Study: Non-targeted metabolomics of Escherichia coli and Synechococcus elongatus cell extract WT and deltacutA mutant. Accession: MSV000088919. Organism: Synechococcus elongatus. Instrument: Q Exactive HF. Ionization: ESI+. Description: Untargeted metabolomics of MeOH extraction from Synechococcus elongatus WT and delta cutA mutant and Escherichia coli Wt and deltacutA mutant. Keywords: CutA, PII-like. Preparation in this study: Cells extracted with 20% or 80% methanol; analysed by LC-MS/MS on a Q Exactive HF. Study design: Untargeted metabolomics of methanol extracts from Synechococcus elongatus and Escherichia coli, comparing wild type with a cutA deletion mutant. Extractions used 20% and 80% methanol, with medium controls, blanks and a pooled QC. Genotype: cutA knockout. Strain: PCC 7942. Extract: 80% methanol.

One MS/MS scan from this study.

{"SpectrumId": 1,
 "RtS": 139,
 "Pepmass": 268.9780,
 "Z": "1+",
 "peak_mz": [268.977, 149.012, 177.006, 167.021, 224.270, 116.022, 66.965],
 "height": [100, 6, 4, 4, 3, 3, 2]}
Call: Likely siloxane background ion. A better scan would help confirm this.
